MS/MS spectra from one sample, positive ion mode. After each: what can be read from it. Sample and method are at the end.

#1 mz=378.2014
116.0705 : 999 (C5H10NO2+)
235.1440 : 935 (C13H19N2O2+)
136.0757 : 670 (C8H10NO+)
72.0807 : 365 (C4H10N+)
263.1391 : 266 (C14H19N2O3+)
279.1337 : 105 (C14H19N2O4+ (C5H9NO lost))
70.0652 : 96 (C4H8N+)
201.1233 : 79 (C9H17N2O3+)
229.1174 : 61 (C10H17N2O4+)
261.0911 : 48
Tentatively Tyr-Val-Pro, CC(C)C(NC(=O)C(N)Cc1ccc(O)cc1)C(=O)N1CCCC1C(=O)O or a related isomer (C19H27N3O5, [M+H]+). Class: Carboxylic acids and derivatives. (p = 0.52). tR 8.2 min.
Chance of each structure for C19H27N3O5 [M+H]+: Val-Tyr-Pro, CC(C)C(N)C(=O)NC(Cc1ccc(O)cc1)C(=O)N1CCCC1C(=O)O: 27%; Tyr-Val-Pro, CC(C)C(NC(=O)C(N)Cc1ccc(O)cc1)C(=O)N1CCCC1C(=O)O: 20%; other: 53%

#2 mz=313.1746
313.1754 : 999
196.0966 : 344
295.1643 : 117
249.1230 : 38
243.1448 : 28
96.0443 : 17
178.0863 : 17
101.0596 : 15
Neutral losses: H2O to 295.1643. Formula candidates: C15H25N2O5+ (66% of fragment height). If right, neutral C15H24N2O5, [M+H]+. Under C15H25N2O5+: fragment formulas: 295.1643 C15H23N2O4+, 249.1230 C13H17N2O3+, 196.0966 C10H14NO3+, 178.0863 C10H12NO2+, 101.0596 C5H9O2+, 96.0443 C5H6NO+. tR 8.2 min.

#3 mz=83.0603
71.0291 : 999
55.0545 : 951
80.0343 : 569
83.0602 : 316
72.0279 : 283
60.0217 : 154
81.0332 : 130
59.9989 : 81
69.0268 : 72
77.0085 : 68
Ion C4H7N2+, likely [M+H]+ of C4H6N2; structure open. Some main peaks are unassigned, so the spectrum may be mixed. tR 8.2 min.

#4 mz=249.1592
249.1594 : 999 (precursor)
149.1073 : 184 (C9H13N2+)
101.0597 : 111 (C5H9O2+)
55.0545 : 28 (C4H7+)
188.0703 : 26
83.0491 : 20 (C5H7O+)
132.0807 : 13 (C9H10N+)
231.0779 : 8
Ion formula probably C14H21N2O2+. This scan alone may not settle the call. (p = 0.71). tR 8.2 min.

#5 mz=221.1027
137.0458 : 999 (C5H5N4O+ (C5H8O lost))
221.1029 : 538 (precursor)
175.0869 : 61
Ion formula probably C10H13N4O2+. (p = 0.83). tR 8.2 min.
Chance of each structure for C10H12N4O2 [M+H]+: 7-(4-oxopentan-2-yl)-1H-purin-6-one, CC(=O)CC(C)n1cnc2nc[nH]c(=O)c21: 8%; 9-(4-oxopentan-2-yl)-1H-purin-6-one, CC(=O)CC(C)n1cnc2c(=O)[nH]cnc21: 5%; other: 87%

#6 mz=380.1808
120.0807 : 999 (C8H10N+)
219.1490 : 934 (C13H19N2O+)
72.0807 : 532 (C4H10N+)
281.1129 : 363 (C13H17N2O5+ (C5H9NO lost))
247.1438 : 300 (C14H19N2O2+)
380.1759 : 42
Tentatively Val-Phe-Asp, CC(C)C(N)C(=O)NC(Cc1ccccc1)C(=O)NC(CC(=O)O)C(=O)O or a related isomer (C18H25N3O6, [M+H]+). Class: Polypeptides. (p = 0.62). tR 8.3 min.
Chance of each structure for C18H25N3O6 [M+H]+: Val-Phe-Asp, CC(C)C(N)C(=O)NC(Cc1ccccc1)C(=O)NC(CC(=O)O)C(=O)O: 62%; other: 38%

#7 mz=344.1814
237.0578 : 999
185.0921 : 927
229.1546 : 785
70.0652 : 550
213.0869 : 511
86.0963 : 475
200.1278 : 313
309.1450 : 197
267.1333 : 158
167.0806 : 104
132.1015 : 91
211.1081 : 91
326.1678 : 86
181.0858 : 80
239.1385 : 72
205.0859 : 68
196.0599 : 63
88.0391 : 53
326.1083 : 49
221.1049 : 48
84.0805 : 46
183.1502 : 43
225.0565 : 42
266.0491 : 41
Neutral losses: H2O + NH3 to 309.1450. Small ions: 132.1015 C6H14NO2+, 88.0391 C3H6NO2+, 86.0963 C5H12N+, 70.0652 C4H8N+. tR 8.3 min.

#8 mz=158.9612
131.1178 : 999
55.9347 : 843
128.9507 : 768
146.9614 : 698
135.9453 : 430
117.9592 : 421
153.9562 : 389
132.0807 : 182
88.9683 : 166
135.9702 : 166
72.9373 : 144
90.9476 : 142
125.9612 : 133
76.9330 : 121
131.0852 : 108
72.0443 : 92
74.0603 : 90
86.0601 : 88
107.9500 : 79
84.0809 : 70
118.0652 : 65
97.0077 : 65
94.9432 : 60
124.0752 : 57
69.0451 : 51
Reads as inorganic or metal-containing ion. (p = 0.80). tR 8.3 min.

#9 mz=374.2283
86.0964 : 999 (C5H12N+)
199.1805 : 821 (C11H23N2O+)
227.1753 : 383 (C12H23N2O2+)
261.1443 : 276 (C11H21N2O5+)
274.1185 : 235
148.0607 : 138 (C5H10NO4+)
Tentatively Ile-Leu-Glu, CCC(C)C(N)C(=O)NC(CC(C)C)C(=O)NC(CCC(=O)O)C(=O)O or a related isomer (C17H31N3O6, [M+H]+). (p = 0.50). tR 8.3 min.
Chance of each structure for C17H31N3O6 [M+H]+: Ile-Ile-Glu, CCC(C)C(N)C(=O)NC(C(=O)NC(CCC(=O)O)C(=O)O)C(C)CC: 6%; Leu-Leu-Glu, CC(C)CC(N)C(=O)NC(CC(C)C)C(=O)NC(CCC(=O)O)C(=O)O: 6%; Ile-Leu-Glu, CCC(C)C(N)C(=O)NC(CC(C)C)C(=O)NC(CCC(=O)O)C(=O)O: 5%; other: 83%

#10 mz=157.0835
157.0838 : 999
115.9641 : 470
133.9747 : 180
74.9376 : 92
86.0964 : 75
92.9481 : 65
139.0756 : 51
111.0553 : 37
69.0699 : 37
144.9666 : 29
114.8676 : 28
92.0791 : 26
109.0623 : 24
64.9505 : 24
Small ions: 111.0553 C5H7N2O+. tR 8.3 min.

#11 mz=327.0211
261.0074 : 999
309.0106 : 747 (C11H9N4O3S2+ (H2O lost))
233.0128 : 343 (C9H5N4O2S+ (C2H6O2S lost))
238.0609 : 234
237.0584 : 63
Tentatively Hirudonucleodisulfide b, CSc1c(C(O)CO)sc2nc3[nH]c(=O)[nH]c(=O)c3nc12 (C11H10N4O4S2, [M+H]+). Class: Pteridines and derivatives. (p = 0.67). tR 8.3 min.
Chance of each structure for C11H10N4O4S2 [M+H]+: Hirudonucleodisulfide b, CSc1c(C(O)CO)sc2nc3[nH]c(=O)[nH]c(=O)c3nc12: 67%; other: 33%

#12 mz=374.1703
374.1695 : 999 (precursor)
274.1183 : 545 (C14H16N3O3+)
199.1803 : 122
86.0965 : 96 (C5H12N+)
96.0444 : 55 (C5H6NO+)
227.1751 : 50
243.0856 : 27
356.1354 : 23
Ion formula probably C19H24N3O5+. This ion alone may not settle the call. (p = 0.66). tR 8.3 min.

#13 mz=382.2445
223.1550 : 999 (C11H19N4O+)
251.1498 : 690 (C12H19N4O2+)
110.0712 : 650 (C5H8N3+)
382.2437 : 329 (precursor)
245.1851 : 107 (C12H25N2O3+)
138.0662 : 104 (C6H8N3O+)
178.1339 : 98 (C10H16N3+)
86.0964 : 97 (C5H12N+)
313.1036 : 93
341.0993 : 90
346.2234 : 66 (C18H28N5O2+ (2 H2O lost))
206.1284 : 51 (C11H16N3O+)
120.0807 : 48 (C8H10N+)
166.0865 : 42 (C9H12NO2+)
Tentatively CCC(C)C(NC(=O)C(NC(=O)C(N)Cc1cnc[nH]1)C(C)CC)C(=O)O or a related isomer (C18H31N5O4, [M+H]+). Class: Polypeptides. (p = 0.52). tR 8.3 min.
Chance of each structure for C18H31N5O4 [M+H]+: CC(C)CC(NC(=O)C(CC(C)C)NC(=O)C(N)Cc1cnc[nH]1)C(=O)O: 16%; CCC(C)C(NC(=O)C(CC(C)C)NC(=O)C(N)Cc1cnc[nH]1)C(=O)O: 8%; CCC(C)C(NC(=O)C(NC(=O)C(N)Cc1cnc[nH]1)C(C)CC)C(=O)O: 8%; CCC(C)C(NC(=O)C(N)Cc1cnc[nH]1)C(=O)NC(CC(C)C)C(=O)O: 6%; other: 62%

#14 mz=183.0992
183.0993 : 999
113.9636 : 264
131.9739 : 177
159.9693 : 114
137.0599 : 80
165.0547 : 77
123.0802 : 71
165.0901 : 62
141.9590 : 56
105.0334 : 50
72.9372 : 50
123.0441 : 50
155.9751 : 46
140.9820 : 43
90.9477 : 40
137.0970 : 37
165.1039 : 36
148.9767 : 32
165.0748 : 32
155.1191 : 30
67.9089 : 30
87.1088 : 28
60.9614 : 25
Reads as inorganic or metal-containing ion. This scan alone may not settle the call. (p = 0.78). tR 8.3 min.

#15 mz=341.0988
313.1039 : 999 (C14H13N6O3+ (CO lost))
341.0996 : 321 (precursor)
295.0933 : 253 (C14H11N6O2+ (CH2O2 lost))
176.0564 : 170 (C7H6N5O+)
323.1601 : 114
269.1143 : 61 (C13H13N6O+ (C2O3 lost))
Tentatively Nc1nc2ncc(CN(C=O)c3ccc(C(=O)O)cc3)nc2c(=O)[nH]1 (C15H12N6O4, [M+H]+). (p = 0.55). tR 8.4 min.
Chance of each structure for C15H12N6O4 [M+H]+: Nc1nc2ncc(CN(C=O)c3ccc(C(=O)O)cc3)nc2c(=O)[nH]1: 55%; Nc1nc2ncc(CNc3ccc(C(=O)C(=O)O)cc3)nc2c(=O)[nH]1: 5%; other: 40%

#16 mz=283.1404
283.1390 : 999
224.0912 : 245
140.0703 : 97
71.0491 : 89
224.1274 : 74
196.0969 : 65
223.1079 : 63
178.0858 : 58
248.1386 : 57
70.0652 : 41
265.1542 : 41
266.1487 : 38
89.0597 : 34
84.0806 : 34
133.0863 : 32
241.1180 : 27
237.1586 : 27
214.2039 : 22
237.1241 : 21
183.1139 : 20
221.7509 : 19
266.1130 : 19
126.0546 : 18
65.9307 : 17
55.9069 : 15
Formula candidates: C12H19N4O4+ (72% of fragment height). If right, neutral C12H18N4O4, [M+H]+. Under C12H19N4O4+: peaks explained: 266.1130 C12H16N3O4+, 241.1180 C11H17N2O4+, 224.0912 C11H14NO4+, 223.1079 C11H15N2O3+, 196.0969 C10H14NO3+, 178.0858 C10H12NO2+, 140.0703 C7H10NO2+, 133.0863 C6H13O3+, 126.0546 C6H8NO2+, 89.0597 C4H9O2+, 84.0806 C5H10N+, 71.0491 C4H7O+, 70.0652 C4H8N+. tR 8.4 min.

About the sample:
Organism or sample type: Homo sapiens
Method: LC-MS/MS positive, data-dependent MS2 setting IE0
Material: stool
Treatment: vegan diet
Extract: wet
Project: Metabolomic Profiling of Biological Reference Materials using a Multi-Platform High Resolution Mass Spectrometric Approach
Tags: Metabolomics, Biofluid
